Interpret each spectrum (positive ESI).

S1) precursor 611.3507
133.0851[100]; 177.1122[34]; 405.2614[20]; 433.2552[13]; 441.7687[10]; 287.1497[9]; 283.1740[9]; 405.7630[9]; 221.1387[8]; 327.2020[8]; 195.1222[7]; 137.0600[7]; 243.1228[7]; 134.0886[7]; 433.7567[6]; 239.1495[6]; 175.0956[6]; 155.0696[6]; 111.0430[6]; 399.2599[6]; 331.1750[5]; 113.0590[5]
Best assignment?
Ranked ion formulas (unconfirmed): C36H51O8+ (80% of fragment height). Elutes at 5.8 min.

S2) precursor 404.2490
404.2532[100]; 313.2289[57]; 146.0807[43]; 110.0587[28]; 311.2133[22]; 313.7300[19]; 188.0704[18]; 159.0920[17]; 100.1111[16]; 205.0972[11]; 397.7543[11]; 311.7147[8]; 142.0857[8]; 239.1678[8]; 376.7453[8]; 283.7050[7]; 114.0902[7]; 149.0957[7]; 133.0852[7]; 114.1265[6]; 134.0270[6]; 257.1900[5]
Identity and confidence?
By mass alone: 114.1265 C7H16N+, 100.1111 C6H14N+. Elutes at 6.2 min.

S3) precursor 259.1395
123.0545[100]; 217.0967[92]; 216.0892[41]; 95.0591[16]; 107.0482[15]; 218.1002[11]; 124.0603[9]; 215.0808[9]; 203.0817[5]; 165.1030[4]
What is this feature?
[M+H]+ of C15H18N2O2; best candidate, uncertain: lumizinone A, CC(C)Cc1ncc(Cc2ccc(O)cc2)[nH]c1=O. A better scan would help confirm this. Estimated probability 0.69. Elutes at 6.2 min.
Possible structures for C15H18N2O2 [M+H]+ (probability): 0.69 lumizinone A, CC(C)Cc1ncc(Cc2ccc(O)cc2)[nH]c1=O; 0.31 other
Fragment ions: m/z 217.0967 C12H13N2O2+; m/z 215.0808 C12H11N2O2+; m/z 203.0817 C11H11N2O2+; m/z 165.1030 C9H13N2O+; m/z 123.0545 C6H7N2O+; m/z 107.0482 C7H7O+; m/z 95.0591 C5H7N2+

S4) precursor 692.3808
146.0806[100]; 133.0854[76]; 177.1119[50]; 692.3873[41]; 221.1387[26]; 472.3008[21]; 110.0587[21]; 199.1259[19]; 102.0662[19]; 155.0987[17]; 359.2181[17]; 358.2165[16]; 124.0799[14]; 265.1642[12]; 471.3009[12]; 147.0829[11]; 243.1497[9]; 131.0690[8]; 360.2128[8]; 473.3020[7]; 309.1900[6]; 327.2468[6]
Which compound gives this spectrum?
Tentative composition C33H58NO14+. Estimated probability 0.80. Elutes at 6.4 min.
Fragment ions: m/z 692.3873 precursor; m/z 360.2128 C21H30NO4+; m/z 359.2181 C22H31O4+; m/z 309.1900 C14H29O7+; m/z 265.1642 C12H25O6+; m/z 221.1387 C10H21O5+; m/z 177.1119 C8H17O4+; m/z 146.0806 C6H12NO3+; m/z 133.0854 C6H13O3+; m/z 131.0690 C6H11O3+; m/z 110.0587 C6H8NO+

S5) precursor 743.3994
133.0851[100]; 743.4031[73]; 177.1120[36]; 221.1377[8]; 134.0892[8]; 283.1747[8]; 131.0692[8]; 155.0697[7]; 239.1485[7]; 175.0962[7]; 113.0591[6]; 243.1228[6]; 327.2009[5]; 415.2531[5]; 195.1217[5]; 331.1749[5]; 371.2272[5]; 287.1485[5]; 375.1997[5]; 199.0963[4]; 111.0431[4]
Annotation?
Ranked ion formulas (unconfirmed): C41H59O12+ (95% of fragment height). Elutes at 6.1 min.

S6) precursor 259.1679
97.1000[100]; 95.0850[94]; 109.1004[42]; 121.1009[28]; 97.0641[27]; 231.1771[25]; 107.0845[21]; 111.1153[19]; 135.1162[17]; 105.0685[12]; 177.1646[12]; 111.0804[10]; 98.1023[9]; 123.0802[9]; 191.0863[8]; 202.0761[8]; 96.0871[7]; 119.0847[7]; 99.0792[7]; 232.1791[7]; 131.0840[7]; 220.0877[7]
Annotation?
Tentative composition C17H23O2+. A better scan would help confirm this. Estimated probability 0.68. Elutes at 7.6 min.
Possible structures for C17H22O2 [M+H]+ (probability): 0.21 3,7-dimethylocta-1,6-dien-3-yl benzoate, C=CC(C)(CCC=C(C)C)OC(=O)c1ccccc1; 0.79 other
Fragment ions: m/z 177.1646 C13H21+; m/z 135.1162 C10H15+; m/z 131.0840 C10H11+; m/z 123.0802 C8H11O+; m/z 121.1009 C9H13+; m/z 119.0847 C9H11+; m/z 111.1153 C8H15+; m/z 111.0804 C7H11O+; m/z 109.1004 C8H13+; m/z 107.0845 C8H11+; m/z 105.0685 C8H9+; m/z 99.0792 C6H11O+; m/z 97.1000 C7H13+; m/z 97.0641 C6H9O+; m/z 95.0850 C7H11+

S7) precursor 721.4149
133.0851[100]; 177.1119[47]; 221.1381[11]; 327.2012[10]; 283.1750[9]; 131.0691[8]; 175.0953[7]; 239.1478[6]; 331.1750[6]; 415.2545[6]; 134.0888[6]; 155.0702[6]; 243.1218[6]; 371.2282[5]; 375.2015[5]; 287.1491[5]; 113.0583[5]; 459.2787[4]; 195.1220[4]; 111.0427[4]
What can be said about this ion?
Ranked ion formulas (unconfirmed): C39H61O12+ (96% of fragment height); C32H65O17+ (96% of fragment height). Elutes at 6.1 min.

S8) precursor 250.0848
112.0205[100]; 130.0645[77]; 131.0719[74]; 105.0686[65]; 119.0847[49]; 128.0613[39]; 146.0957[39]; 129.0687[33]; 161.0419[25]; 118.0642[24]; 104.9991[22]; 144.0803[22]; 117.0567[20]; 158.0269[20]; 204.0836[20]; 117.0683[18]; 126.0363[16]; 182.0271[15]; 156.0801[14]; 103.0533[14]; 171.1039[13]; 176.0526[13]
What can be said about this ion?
Tentative composition C13H16NO2S+. A better scan would help confirm this. Estimated probability 0.65. Elutes at 6.6 min.
Fragment ions: m/z 204.0836 C12H14NS+; m/z 182.0271 C8H8NO2S+; m/z 176.0526 C10H10NS+; m/z 161.0419 C10H9S+; m/z 158.0269 C6H8NO2S+; m/z 156.0801 C11H10N+; m/z 146.0957 C10H12N+; m/z 144.0803 C10H10N+; m/z 130.0645 C9H8N+; m/z 129.0687 C10H9+; m/z 126.0363 C6H8NS+; m/z 119.0847 C9H11+; m/z 118.0642 C8H8N+; m/z 117.0683 C9H9+; m/z 112.0205 C5H6NS+; m/z 105.0686 C8H9+; m/z 104.9991 C3H5O2S+; m/z 103.0533 C8H7+

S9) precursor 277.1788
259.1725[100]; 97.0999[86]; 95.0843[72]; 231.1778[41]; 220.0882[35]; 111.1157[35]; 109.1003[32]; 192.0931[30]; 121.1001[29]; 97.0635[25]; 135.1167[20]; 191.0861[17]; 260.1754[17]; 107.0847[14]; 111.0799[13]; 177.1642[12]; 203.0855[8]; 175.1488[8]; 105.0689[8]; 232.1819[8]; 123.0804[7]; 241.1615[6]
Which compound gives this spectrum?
Likely formula C14H28O3S ([M+H]+, ion C14H29O3S+). A better scan would help confirm this. Estimated probability 0.73. Elutes at 7.6 min.
Fragment ions: m/z 259.1725 C14H27O2S+; m/z 241.1615 C14H25OS+; m/z 231.1778 C13H27OS+; m/z 177.1642 C13H21+; m/z 135.1167 C10H15+; m/z 123.0804 C8H11O+; m/z 121.1001 C9H13+; m/z 111.1157 C8H15+; m/z 111.0799 C7H11O+; m/z 109.1003 C8H13+; m/z 107.0847 C8H11+; m/z 105.0689 C8H9+; m/z 97.0999 C7H13+; m/z 97.0635 C6H9O+; m/z 95.0843 C7H11+

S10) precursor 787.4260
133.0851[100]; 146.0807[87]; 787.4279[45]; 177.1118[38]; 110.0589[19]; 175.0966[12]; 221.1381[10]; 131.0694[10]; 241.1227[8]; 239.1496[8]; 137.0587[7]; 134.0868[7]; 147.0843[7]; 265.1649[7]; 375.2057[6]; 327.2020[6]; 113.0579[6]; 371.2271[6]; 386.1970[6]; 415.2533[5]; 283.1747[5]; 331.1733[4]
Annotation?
Tentative composition C36H67O18+. A better scan would help confirm this. Estimated probability 0.75. Elutes at 6.2 min.
Fragment ions: m/z 787.4279 precursor; m/z 415.2533 C18H39O10+; m/z 375.2057 C29H27+; m/z 371.2271 C16H35O9+; m/z 331.1733 C16H27O7+; m/z 327.2020 C14H31O8+; m/z 283.1747 C12H27O7+; m/z 265.1649 C12H25O6+; m/z 241.1227 C16H17O2+; m/z 239.1496 C10H23O6+; m/z 221.1381 C10H21O5+; m/z 177.1118 C8H17O4+; m/z 175.0966 C8H15O4+; m/z 137.0587 C8H9O2+; m/z 133.0851 C6H13O3+; m/z 131.0694 C6H11O3+; m/z 113.0579 C6H9O2+

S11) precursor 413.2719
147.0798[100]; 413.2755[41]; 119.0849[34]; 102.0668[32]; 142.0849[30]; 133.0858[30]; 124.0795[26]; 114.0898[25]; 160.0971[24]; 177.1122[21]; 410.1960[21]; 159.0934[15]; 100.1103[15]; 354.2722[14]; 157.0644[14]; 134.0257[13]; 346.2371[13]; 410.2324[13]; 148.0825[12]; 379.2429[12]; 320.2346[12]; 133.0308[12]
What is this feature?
By mass alone: 100.1103 C6H14N+. Elutes at 6.6 min.

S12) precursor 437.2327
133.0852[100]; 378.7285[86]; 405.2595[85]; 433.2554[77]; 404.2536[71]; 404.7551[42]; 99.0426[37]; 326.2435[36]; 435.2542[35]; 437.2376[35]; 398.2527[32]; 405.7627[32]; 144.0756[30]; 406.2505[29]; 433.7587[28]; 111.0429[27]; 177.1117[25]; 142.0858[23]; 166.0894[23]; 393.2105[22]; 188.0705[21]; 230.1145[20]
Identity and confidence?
Likely Nonaethylene glycol, OCCOCCOCCOCCOCCOCCOCCOCCOCCO (C18H38O10, [M+Na]+). Much of the strong signal is not assigned to this ion. Elutes at 5.5 min.

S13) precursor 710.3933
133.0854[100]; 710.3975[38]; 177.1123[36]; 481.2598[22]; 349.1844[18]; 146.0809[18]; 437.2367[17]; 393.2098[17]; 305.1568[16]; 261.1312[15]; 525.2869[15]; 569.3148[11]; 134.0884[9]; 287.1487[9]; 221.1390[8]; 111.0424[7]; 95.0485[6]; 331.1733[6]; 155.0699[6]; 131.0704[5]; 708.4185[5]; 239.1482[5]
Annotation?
Ranked ion formulas (unconfirmed): C33H60NO15+ (93% of fragment height). Elutes at 6.0 min.

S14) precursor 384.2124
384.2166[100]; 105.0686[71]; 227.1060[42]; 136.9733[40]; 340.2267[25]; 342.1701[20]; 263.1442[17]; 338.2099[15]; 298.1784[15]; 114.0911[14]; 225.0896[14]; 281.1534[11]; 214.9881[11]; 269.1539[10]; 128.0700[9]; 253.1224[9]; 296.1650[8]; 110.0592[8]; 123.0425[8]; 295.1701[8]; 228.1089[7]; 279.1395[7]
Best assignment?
Likely metal adduct ion. Estimated probability 0.61. Elutes at 6.7 min.

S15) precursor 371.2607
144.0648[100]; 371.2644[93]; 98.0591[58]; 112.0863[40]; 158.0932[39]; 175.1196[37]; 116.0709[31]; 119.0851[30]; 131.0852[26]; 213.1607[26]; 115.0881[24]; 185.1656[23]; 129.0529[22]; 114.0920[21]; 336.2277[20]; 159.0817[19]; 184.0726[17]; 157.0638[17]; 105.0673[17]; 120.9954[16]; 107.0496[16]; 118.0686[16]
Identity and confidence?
Likely formula C18H34N4O4 ([M+H]+, ion C18H35N4O4+). Likely class: Carboxylic acids and derivatives. A better scan would help confirm this. Estimated probability 0.85. Elutes at 6.8 min.
Fragment ions: m/z 371.2644 precursor; m/z 336.2277 C18H30N3O3+; m/z 185.1656 C10H21N2O+; m/z 157.0638 C11H9O+; m/z 144.0648 C6H10NO3+; m/z 131.0852 C10H11+; m/z 129.0529 C6H9O3+; m/z 119.0851 C9H11+; m/z 116.0709 C5H10NO2+; m/z 114.0920 C6H12NO+; m/z 112.0863 C5H10N3+; m/z 107.0496 C7H7O+; m/z 98.0591 C5H8NO+

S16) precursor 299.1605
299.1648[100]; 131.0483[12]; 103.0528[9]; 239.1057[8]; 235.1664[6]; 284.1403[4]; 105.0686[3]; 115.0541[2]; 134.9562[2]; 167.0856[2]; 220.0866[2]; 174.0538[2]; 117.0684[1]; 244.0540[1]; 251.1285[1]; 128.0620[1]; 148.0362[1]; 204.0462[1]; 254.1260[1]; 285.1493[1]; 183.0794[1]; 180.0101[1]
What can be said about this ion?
Tentative composition C19H23O3+. Estimated probability 0.55. Elutes at 7.6 min.
Fragment ions: m/z 299.1648 precursor; m/z 285.1493 C18H21O3+; m/z 239.1057 C16H15O2+; m/z 183.0794 C13H11O+; m/z 167.0856 C13H11+; m/z 131.0483 C9H7O+; m/z 117.0684 C9H9+; m/z 115.0541 C9H7+; m/z 105.0686 C8H9+; m/z 103.0528 C8H7+

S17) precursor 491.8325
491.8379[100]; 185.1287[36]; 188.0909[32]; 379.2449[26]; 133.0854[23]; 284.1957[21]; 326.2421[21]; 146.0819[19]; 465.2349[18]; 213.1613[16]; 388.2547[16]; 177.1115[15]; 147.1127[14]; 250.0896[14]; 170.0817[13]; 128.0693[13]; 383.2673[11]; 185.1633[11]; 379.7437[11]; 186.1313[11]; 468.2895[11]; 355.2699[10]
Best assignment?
Not annotated. Elutes at 6.2 min.

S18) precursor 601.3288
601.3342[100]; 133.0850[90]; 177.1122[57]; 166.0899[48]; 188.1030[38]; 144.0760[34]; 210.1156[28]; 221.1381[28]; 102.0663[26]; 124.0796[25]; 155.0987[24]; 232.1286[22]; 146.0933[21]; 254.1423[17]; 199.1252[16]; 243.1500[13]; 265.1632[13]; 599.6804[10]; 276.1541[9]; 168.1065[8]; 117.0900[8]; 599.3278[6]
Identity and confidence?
Ranked ion formulas (unconfirmed): C27H54O12P+ (92% of fragment height). Elutes at 6.7 min.

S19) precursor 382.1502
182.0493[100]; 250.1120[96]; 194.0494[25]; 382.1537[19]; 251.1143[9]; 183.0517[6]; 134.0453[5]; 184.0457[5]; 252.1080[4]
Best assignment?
Likely formula C16H23N5O4S ([M+H]+, ion C16H24N5O4S+). Estimated probability 0.72. Elutes at 7.0 min.
Possible structures for C16H23N5O4S [M+H]+ (probability): 0.24 CSc1nc(NCC=C(C)C)c2ncn(C3OC(CO)C(O)C3O)c2n1; 0.14 C=C(C)CCNc1nc(SC)nc2c1ncn2C1OC(CO)C(O)C1O; 0.03 CSc1nc(NC=CC(C)C)c2ncn(C3OC(CO)C(O)C3O)c2n1; 0.59 other
Fragment ions: m/z 382.1537 precursor; m/z 250.1120 C11H16N5S+; m/z 194.0494 C7H8N5S+; m/z 184.0457 C5H6N5O3+; m/z 182.0493 C6H8N5S+

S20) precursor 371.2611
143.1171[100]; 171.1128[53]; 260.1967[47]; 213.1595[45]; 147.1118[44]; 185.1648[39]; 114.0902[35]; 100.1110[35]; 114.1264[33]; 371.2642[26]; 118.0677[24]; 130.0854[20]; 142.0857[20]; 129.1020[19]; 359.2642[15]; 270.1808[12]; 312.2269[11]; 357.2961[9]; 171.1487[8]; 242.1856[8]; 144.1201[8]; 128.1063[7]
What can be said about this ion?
By mass alone: 114.1264 C7H16N+, 100.1110 C6H14N+. Elutes at 5.8 min.

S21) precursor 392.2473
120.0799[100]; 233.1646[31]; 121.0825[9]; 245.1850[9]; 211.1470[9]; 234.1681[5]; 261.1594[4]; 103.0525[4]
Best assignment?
[M+H]+ of C21H33N3O4; a weak lead is Phe-Leu-Leu, CC(C)CC(NC(=O)C(CC(C)C)NC(=O)C(N)Cc1ccccc1)C(=O)O or something close to it. Likely class: Polypeptides. Estimated probability 0.52. Elutes at 6.9 min.
Possible structures for C21H33N3O4 [M+H]+ (probability): 0.34 Phe-Leu-Leu, CC(C)CC(NC(=O)C(CC(C)C)NC(=O)C(N)Cc1ccccc1)C(=O)O; 0.14 Phe-Leu-Ile, CCC(C)C(NC(=O)C(CC(C)C)NC(=O)C(N)Cc1ccccc1)C(=O)O; 0.08 Phe-Ile-Leu, CCC(C)C(NC(=O)C(N)Cc1ccccc1)C(=O)NC(CC(C)C)C(=O)O; 0.05 Phe-Ile-Ile, CCC(C)C(NC(=O)C(NC(=O)C(N)Cc1ccccc1)C(C)CC)C(=O)O; 0.39 other
Fragment ions: m/z 245.1850 C12H25N2O3+; m/z 233.1646 C14H21N2O+; m/z 211.1470 C16H19+; m/z 120.0799 C8H10N+; m/z 103.0525 C8H7+

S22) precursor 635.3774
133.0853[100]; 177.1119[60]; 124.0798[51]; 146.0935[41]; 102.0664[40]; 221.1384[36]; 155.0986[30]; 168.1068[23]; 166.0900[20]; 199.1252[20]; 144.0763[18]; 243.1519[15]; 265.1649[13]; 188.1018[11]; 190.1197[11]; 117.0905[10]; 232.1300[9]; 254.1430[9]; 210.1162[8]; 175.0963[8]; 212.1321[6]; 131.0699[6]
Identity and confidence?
Likely HO-PEG14-OH, OCCOCCOCCOCCOCCOCCOCCOCCOCCOCCOCCOCCOCCOCCO or a close isomer (C28H58O15, [M+H]+). Estimated probability 0.88. Elutes at 7.6 min.
Possible structures for C28H58O15 [M+H]+ (probability): 0.43 HO-PEG14-OH, OCCOCCOCCOCCOCCOCCOCCOCCOCCOCCOCCOCCOCCOCCO; 0.57 other
Fragment ions: m/z 265.1649 C12H25O6+; m/z 221.1384 C10H21O5+; m/z 177.1119 C8H17O4+; m/z 175.0963 C8H15O4+; m/z 133.0853 C6H13O3+; m/z 131.0699 C6H11O3+; m/z 117.0905 C6H13O2+

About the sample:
Species: Photorhabdus or Xenorhabdus
MS platform: impact
Preparation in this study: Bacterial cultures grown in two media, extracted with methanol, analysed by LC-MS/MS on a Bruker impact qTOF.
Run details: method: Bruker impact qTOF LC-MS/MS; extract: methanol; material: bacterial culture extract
Project: PhotoXeno Thai screen
Accession: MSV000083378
